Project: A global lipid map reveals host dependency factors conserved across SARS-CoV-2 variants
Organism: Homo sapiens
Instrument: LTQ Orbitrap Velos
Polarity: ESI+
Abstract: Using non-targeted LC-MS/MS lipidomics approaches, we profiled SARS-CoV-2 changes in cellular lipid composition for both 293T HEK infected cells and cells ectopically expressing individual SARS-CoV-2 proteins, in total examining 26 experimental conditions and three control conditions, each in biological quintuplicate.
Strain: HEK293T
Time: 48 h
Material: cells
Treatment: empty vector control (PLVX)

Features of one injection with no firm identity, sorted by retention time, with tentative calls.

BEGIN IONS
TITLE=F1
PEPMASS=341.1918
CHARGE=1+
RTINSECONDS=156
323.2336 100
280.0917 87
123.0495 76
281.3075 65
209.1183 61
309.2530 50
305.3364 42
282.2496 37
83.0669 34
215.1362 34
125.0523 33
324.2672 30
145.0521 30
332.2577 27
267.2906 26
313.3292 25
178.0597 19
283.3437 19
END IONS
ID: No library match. No formula scored well.

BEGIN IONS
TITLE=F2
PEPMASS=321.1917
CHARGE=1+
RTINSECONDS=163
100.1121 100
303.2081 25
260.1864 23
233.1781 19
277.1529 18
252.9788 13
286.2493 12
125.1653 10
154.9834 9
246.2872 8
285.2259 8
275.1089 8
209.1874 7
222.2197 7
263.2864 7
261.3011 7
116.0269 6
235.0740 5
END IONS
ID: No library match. No formula scored well. By mass alone: 100.1121 C6H14N+.

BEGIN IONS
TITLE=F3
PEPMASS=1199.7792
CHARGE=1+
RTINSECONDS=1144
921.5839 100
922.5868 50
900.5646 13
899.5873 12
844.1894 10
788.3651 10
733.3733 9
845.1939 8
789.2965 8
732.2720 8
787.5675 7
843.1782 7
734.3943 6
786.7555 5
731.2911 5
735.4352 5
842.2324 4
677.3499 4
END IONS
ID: Ion formula probably C73H108NaO12+.

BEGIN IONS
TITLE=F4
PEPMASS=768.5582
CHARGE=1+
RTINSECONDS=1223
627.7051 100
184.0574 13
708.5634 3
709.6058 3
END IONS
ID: Ion formula probably C43H79NO8P+. Much of the strong signal is not assigned to this ion.

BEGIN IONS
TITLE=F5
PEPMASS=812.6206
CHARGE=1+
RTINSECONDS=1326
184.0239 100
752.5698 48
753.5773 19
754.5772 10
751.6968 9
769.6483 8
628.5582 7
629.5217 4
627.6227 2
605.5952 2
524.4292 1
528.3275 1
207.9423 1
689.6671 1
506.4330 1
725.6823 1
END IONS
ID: Ion formula probably C46H87NO8P+.

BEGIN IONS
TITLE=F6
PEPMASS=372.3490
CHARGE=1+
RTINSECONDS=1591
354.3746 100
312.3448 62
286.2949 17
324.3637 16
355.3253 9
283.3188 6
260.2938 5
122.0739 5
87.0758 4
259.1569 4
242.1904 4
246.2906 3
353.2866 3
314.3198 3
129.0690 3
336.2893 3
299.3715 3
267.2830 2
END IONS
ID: Ion formula probably C22H46NO3+. Much of the strong signal is not assigned to this ion.
